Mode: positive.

spec = Spectrum(spectrum="F1", selectedIonMz=286.1802, msms=[(175.0626,100.0),(186.0553,92.0,"C11H8NO2+ (C7H16 lost)"),(188.0688,40.7),(146.0598,30.1,"C9H8NO+ (C9H16O lost)"),(147.0682,23.7),(286.1799,21.4,"C18H24NO2+ (precursor)"),(201.0730,20.8),(202.0859,18.1,"C12H12NO2+ (C6H12 lost)"),(176.0678,17.7),(176.0889,14.5),(186.0900,14.5,"C12H12NO+ (C6H12O lost)"),(184.0761,13.9,"C12H10NO+ (C6H14O lost)"),(118.0654,13.4,"C8H8N+ (C10H16O2 lost)"),(93.0221,13.2),(132.0467,12.6),(170.0897,12.4),(158.0605,12.2,"C10H8NO+ (C8H16O lost)"),(174.0479,12.0),(187.0570,11.8),(216.1049,11.8),(214.9842,11.6),(150.9546,11.3)])
-> Likely formula C18H23NO2 ([M+H]+, ion C18H24NO2+). Retention time: 9.8 min.
Structure candidates for C18H23NO2 [M+H]+, most likely first: 1-hydroxy-2-(non-1-en-1-yl)quinolin-4-one, CCCCCCCC=Cc1cc(=O)c2ccccc2n1O: 19%; something else: 81%

spec = Spectrum(spectrum="F2", selectedIonMz=831.6907, msms=[(184.0720,100.0,"C5H15NO4P+"),(690.6465,15.0),(687.6285,11.3),(124.9943,10.6),(831.6991,10.4,"C47H96N2O7P+ (precursor)"),(647.0088,10.0),(85.8994,8.9),(183.8432,8.9),(237.2098,8.9),(688.6376,8.7,"C41H87NO4P+ (C6H9NO3 lost)"),(695.0917,8.6),(212.8414,8.1),(505.3970,8.0),(185.0766,7.8),(778.5932,7.8),(691.6841,7.4),(741.4134,7.4),(776.4814,7.0),(604.5431,6.7,"C35H75NO4P+"),(813.7880,6.7),(420.2031,6.5),(773.4765,6.5)])
-> Ion formula probably C47H96N2O7P+. A better scan would help confirm this. Retention time: 8.8 min.

spec = Spectrum(spectrum="F3", selectedIonMz=803.6608, msms=[(184.0723,100.0,"C5H15NO4P+"),(437.3385,11.1),(109.1024,10.7,"C8H13+"),(324.0624,10.7),(424.3785,10.0,"C26H50NO3+"),(512.2177,9.7),(308.2885,9.2),(366.3653,9.2),(549.4764,9.2),(451.3123,9.0),(661.6190,8.9),(418.3964,8.7),(803.6664,8.7,"C45H92N2O7P+ (precursor)"),(619.5182,8.4,"C34H72N2O5P+ (C11H20O2 lost)"),(517.3774,8.2,"C27H54N2O5P+"),(451.2406,8.0),(482.2825,8.0),(631.5997,8.0),(662.6182,8.0,"C39H85NO4P+ (C6H7NO3 lost)"),(749.4876,8.0),(480.4115,7.9),(253.0623,7.7)])
-> Ion formula probably C45H92N2O7P+. A better scan would help confirm this. Retention time: 9.0 min.

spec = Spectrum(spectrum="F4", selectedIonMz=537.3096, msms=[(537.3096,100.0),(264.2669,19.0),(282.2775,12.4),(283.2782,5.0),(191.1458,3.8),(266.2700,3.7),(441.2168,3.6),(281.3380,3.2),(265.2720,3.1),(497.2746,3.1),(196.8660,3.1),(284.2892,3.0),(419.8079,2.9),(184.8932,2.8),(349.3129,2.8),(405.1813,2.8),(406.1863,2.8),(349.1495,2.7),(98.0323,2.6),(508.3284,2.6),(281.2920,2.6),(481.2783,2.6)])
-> Ion formula probably C33H42N2NaO3+. This ion alone may not settle the call. Retention time: 9.6 min.

spec = Spectrum(spectrum="F5", selectedIonMz=515.3290, msms=[(403.2026,100.0,"C23H32O4P+ (C8H16 lost)"),(347.1383,53.8,"C19H24O4P+ (C12H24 lost)"),(291.0760,35.4,"C15H16O4P+"),(459.2622,31.2,"C27H40O4P+ (C4H8 lost)"),(404.2091,30.3),(348.1483,21.1),(305.1344,13.4),(143.0525,13.2),(166.0771,11.4),(251.0866,11.4),(215.0441,11.2),(347.2063,11.2),(197.0315,11.0),(403.7266,11.0),(140.0701,10.8),(403.2595,10.8),(443.2238,10.8),(256.2557,10.6),(253.0939,10.5),(284.1896,10.3),(184.0753,10.1),(326.8057,9.7)])
-> Ion formula probably C31H48O4P+. A better scan would help confirm this. Retention time: 9.5 min.

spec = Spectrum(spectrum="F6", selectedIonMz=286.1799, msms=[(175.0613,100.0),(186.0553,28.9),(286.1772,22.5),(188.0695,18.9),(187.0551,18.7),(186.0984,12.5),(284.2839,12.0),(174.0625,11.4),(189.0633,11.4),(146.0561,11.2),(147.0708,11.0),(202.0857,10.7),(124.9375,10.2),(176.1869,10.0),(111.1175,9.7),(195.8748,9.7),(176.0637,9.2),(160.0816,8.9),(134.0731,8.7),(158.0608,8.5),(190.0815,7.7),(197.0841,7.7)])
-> Likely formula C18H23NO2 ([M+H]+, ion C18H24NO2+). Retention time: 9.5 min.

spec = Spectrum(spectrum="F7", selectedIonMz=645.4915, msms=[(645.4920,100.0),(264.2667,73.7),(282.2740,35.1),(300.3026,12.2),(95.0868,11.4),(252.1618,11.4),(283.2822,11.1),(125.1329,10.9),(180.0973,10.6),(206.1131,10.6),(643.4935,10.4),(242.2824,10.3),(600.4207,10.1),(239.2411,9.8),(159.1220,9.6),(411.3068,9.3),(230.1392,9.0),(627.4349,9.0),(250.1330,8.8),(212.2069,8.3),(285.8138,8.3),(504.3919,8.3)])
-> Low-mass fragments fit 125.1329 C9H17+, 95.0868 C7H11+. Retention time: 10.0 min.

spec = Spectrum(spectrum="F8", selectedIonMz=739.6073, msms=[(381.2968,100.0),(184.0714,25.0),(164.0067,22.3),(577.5170,18.6,"C35H70NaO4+ (C7H14O4 lost)"),(599.5085,14.6),(382.2997,14.4),(603.5366,14.4),(578.5161,12.9),(697.4766,12.2),(385.2373,11.8),(736.4764,10.8),(383.3097,10.2),(682.4674,9.5),(681.3826,9.2),(360.1331,8.8),(737.5115,8.3),(164.0290,8.1),(308.2920,8.1),(120.9786,8.0),(601.5320,7.7),(297.1316,7.3),(357.2455,7.3)])
-> The ion is C42H84NaO8+. A better scan would help confirm this. Retention time: 9.2 min.

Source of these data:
Source given for the study: Homo sapiens
MS platform: maXis
Preparation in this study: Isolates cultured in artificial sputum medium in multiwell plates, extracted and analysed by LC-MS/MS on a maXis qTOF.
Medium: artificial sputum medium
Material: culture
Project: CF Strains ASM Media
